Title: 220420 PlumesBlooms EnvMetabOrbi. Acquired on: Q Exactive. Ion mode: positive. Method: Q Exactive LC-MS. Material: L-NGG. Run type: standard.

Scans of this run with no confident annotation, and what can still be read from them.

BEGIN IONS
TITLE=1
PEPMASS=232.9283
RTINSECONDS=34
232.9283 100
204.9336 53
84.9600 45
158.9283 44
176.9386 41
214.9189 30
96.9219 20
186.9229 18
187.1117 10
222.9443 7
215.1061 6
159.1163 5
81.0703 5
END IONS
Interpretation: Reads as inorganic or metal-containing ion.

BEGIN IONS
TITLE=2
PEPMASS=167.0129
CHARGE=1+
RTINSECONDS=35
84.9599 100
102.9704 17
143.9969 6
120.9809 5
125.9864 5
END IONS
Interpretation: Reads as inorganic or metal-containing ion.

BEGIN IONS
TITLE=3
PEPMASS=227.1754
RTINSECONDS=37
100.1122 100 C6H14N+
90.9768 85
227.1759 46 precursor
209.1652 36 C12H21N2O+ (H2O lost)
204.0182 19
158.9643 10
222.0285 6
140.0018 6
186.0075 5
158.0128 5
83.0857 4
167.1074 2
END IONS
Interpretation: Tentative composition C12H23N2O2+. This spectrum alone may not be enough to confirm it.

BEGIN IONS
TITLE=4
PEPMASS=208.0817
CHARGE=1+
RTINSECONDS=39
126.0551 100 C6H8NO2+ (CH6O4 lost)
144.0657 41 C6H10NO3+ (CH2O2 + H2O lost)
190.0712 35 C7H12NO5+ (H2O lost)
98.0602 34 C5H8NO+
172.0607 27 C7H10NO4+ (2 H2O lost)
85.0286 3
116.0706 2
END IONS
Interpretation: Tentatively 2-(2,2-dihydroxyethylamino)pentanedioic acid, O=C(O)CCC(NCC(O)O)C(=O)O (C7H13NO6, [M+H]+).
Candidates for C7H13NO6 [M+H]+, with the chance of each: 2-(2,2-dihydroxyethylamino)pentanedioic acid, O=C(O)CCC(NCC(O)O)C(=O)O 0.61 | CNC(C(=O)O)C(O)C(O)C(O)C=O (in silico) 0.03 | something else 0.36

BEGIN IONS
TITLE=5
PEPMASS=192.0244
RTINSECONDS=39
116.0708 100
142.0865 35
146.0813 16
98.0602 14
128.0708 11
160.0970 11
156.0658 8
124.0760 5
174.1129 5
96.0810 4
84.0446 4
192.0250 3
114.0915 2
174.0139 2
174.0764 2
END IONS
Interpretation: No annotation.

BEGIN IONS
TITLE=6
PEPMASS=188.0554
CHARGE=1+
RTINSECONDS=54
142.0501 100
114.0551 67 C5H8NO2+ (C2H2O3 lost)
84.0446 30 C4H6NO+
170.0450 4
96.0445 3
END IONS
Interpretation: Tentatively 1-(carboxymethyl)-5-oxopyrrolidine-2-carboxylic acid, O=C(O)CN1C(=O)CCC1C(=O)O (C7H9NO5, [M+H]+).
Candidates for C7H9NO5 [M+H]+, with the chance of each: 1-(carboxymethyl)-5-oxopyrrolidine-2-carboxylic acid, O=C(O)CN1C(=O)CCC1C(=O)O 0.51 | O=C(O)C(=O)C1CNC(C(=O)O)C1 (in silico) 0.04 | something else 0.45

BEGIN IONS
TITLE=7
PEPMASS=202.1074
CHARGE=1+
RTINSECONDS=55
130.0501 100
84.0446 70 C4H6NO+
148.0606 59 C5H10NO4+ (C4H6 lost)
202.1074 45 precursor
102.0552 44 C4H8NO2+
184.1336 12
156.1027 10 C8H14NO2+ (CH2O2 lost)
125.0963 7 C8H13O+ (CH3NO3 lost)
100.0758 6 C5H10NO+
125.0601 6 C7H9O2+ (C2H7NO2 lost)
166.1229 5
185.0806 5 C9H13O4+ (NH3 lost)
94.0653 5 C6H8N+
139.0755 5 C8H11O2+ (CH5NO2 lost)
167.1065 5
126.0912 5 C7H12NO+ (C2H4O3 lost)
81.0702 5 C6H9+
142.0864 4 C7H12NO2+ (C2H4O2 lost)
83.0493 4 C5H7O+
112.0758 4
107.0855 4
144.1019 4
138.0552 4
184.0608 4
97.0647 3
121.1011 3
114.0550 3
167.0702 3
155.1071 3
93.0701 3
132.9697 3
137.0956 3
174.0913 3
166.0869 3
98.0606 3
82.0653 3
END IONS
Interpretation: C9H16NO4+; most likely C9H15NO4 as [M+H]+. No structure assigned.

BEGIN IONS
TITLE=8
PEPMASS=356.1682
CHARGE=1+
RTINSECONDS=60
338.1578 100 C15H25NNaO6+ (H2O lost)
320.1476 34
356.1680 11 precursor
276.1577 6 C14H23NNaO3+ (CH4O4 lost)
184.9802 4
209.1152 3
152.0322 3
321.1341 3
188.1046 2
321.1691 2
END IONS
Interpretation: Tentative composition C15H27NNaO7+.

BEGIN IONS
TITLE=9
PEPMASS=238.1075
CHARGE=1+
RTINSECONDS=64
238.1077 100 precursor
174.0916 69 C11H12NO+ (CH2O2 + H2O lost)
107.0731 51 C7H9N+•
108.0809 34 C7H10N+
192.1021 18 C11H14NO2+ (CH2O2 lost)
85.0286 17 C4H5O2+
146.0966 10 C10H12N+ (C2H4O4 lost)
220.0972 7 C12H14NO3+ (H2O lost)
132.0809 6 C9H10N+
93.0574 5
106.0653 4 C7H8N+
131.0340 3 C5H7O4+
118.0651 2
156.0810 2
91.0542 2
131.0731 2
END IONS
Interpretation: Tentatively 2-(4-methylanilino)pentanedioic acid, Cc1ccc(NC(CCC(=O)O)C(=O)O)cc1 or a related isomer (C12H15NO4, [M+H]+).
Candidates for C12H15NO4 [M+H]+, with the chance of each: 2-(4-methylanilino)pentanedioic acid, Cc1ccc(NC(CCC(=O)O)C(=O)O)cc1 0.35 | something else 0.65

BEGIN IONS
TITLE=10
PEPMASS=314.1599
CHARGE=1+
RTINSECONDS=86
149.0963 100 C10H13O+
142.0500 54
196.0970 40 C10H14NO3+
114.0551 39 C5H8NO2+
130.0500 23
84.0446 21 C4H6NO+
131.0856 19 C10H11+
314.1636 11 precursor
214.1068 10 C10H16NO4+
121.1013 10 C9H13+
278.1387 7 C15H20NO4+ (2 H2O lost)
93.0700 7 C7H9+
260.1280 6 C15H18NO3+ (3 H2O lost)
109.0649 6 C7H9O+
172.0606 6 C7H10NO4+
107.0855 5 C8H11+
83.0495 4 C5H7O+
109.1009 4 C8H13+
91.0543 4
154.0869 4
95.0493 3
168.1025 3
220.0984 3
238.1079 3
216.0866 3
198.0758 3
232.1344 3
279.1237 3
200.0914 3
137.0964 2
150.0921 2
96.0442 2
97.0649 2
END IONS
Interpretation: C15H24NO6+; most likely C15H23NO6 as [M+H]+. No structure assigned.

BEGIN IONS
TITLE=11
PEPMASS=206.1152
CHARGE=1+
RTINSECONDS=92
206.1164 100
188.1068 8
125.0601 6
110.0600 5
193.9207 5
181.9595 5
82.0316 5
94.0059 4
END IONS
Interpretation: Composition C10H17NNaO2+; not identified further. This ion alone may not settle the call.

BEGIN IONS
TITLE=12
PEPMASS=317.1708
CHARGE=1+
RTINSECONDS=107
254.1027 100 C12H16NO5+ (C2H9NO lost)
272.1133 82 C12H18NO6+ (C2H7N lost)
208.0971 58 C11H14NO3+
130.0503 17
236.0919 16 C12H14NO4+ (C2H11NO2 lost)
142.0501 15
84.0447 9 C4H6NO+
226.1087 9
148.0605 8 C5H10NO4+
114.0551 8 C5H8NO2+
317.1744 8 precursor
125.0597 6 C7H9O2+
170.1258 5
190.0862 4 C11H12NO2+
314.2126 4
97.0648 4 C6H9O+
314.1770 4
80.9480 4
149.0641 4
83.0495 4
160.0613 4
299.1685 3
281.1573 2
152.1147 2
END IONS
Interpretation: Tentative composition C14H25N2O6+.

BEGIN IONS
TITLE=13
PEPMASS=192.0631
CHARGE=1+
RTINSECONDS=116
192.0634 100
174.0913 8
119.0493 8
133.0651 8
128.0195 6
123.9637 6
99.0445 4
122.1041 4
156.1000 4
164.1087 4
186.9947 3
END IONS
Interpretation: Composition C8H11NNaO3+; not identified further. This ion alone may not settle the call.

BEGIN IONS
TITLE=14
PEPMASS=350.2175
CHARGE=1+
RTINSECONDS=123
160.0606 100 C6H10NO4+
114.0551 41 C5H8NO2+
142.0500 30
84.0446 19 C4H6NO+
318.1914 14 C15H28NO6+ (CH4O lost)
350.2178 11 precursor
332.2071 5 C16H30NO6+ (H2O lost)
300.1804 3
109.1013 2
96.0445 2
135.1169 2
102.0551 2
127.1119 2
148.0606 2
END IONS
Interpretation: C16H32NO7+; most likely C16H31NO7 as [M+H]+. No structure assigned.

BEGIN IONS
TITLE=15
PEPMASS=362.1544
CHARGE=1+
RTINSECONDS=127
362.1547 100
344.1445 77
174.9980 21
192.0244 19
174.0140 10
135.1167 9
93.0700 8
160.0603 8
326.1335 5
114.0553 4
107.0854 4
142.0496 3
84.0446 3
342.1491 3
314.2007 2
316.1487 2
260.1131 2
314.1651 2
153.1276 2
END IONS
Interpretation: Tentative formulas, best first: C12H25N3NaO8+ (82% of fragment height). Mass differences fit H2O to 344.1445. Low-mass fragments fit 135.1167 C10H15+, 114.0553 C5H8NO2+, 107.0854 C8H11+, 93.0700 C7H9+.

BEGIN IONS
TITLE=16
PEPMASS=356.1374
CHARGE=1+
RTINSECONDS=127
356.1385 100 precursor
338.1324 27
204.0182 27 C6H7ClN3O3+
310.1329 26 C15H21ClN3O2+ (CH2O2 lost)
186.0074 12 C6H5ClN3O2+
292.1223 11 C15H19ClN3O+ (CH2O2 + H2O lost)
222.0289 8 C6H9ClN3O4+
140.0020 7 C5H3ClN3+
311.1166 7 C15H20ClN2O3+ (CH3NO lost)
158.0128 6
284.1175 5
226.1116 5 C11H17ClN3+
302.1279 4 C13H21ClN3O3+ (C3H2O lost)
227.0959 4
328.1443 4
245.1067 3
167.9967 2 C6H3ClN3O+
266.1434 2
320.1165 2 C16H19ClN3O2+ (2 H2O lost)
294.1387 2
209.0853 1 C11H14ClN2+
176.0228 1 C5H7ClN3O2+
158.9970 1
276.1271 1
161.0479 1
244.1224 1
121.9913 1
142.0175 1
143.0378 1
135.1167 1
140.9858 1
211.1007 1
153.1272 1
328.1100 1
160.0284 1
END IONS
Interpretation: C16H23ClN3O4+; most likely C16H22ClN3O4 as [M+H]+. No structure assigned.
Candidates for C16H22ClN3O4 [M+H]+, with the chance of each: Cn1c(CCC(O)C(=O)O)nc2cc(N(CCO)CCCl)ccc21 (in silico) 0.11 | CC1(C)C2CC(Nc3cnn(CC(=O)O)c(=O)c3Cl)C(C)(O)C1C2 0.09 | CC1(Nc2cnn(CC(=O)O)c(=O)c2Cl)CCC2CC1(O)C2(C)C 0.05 | something else 0.75
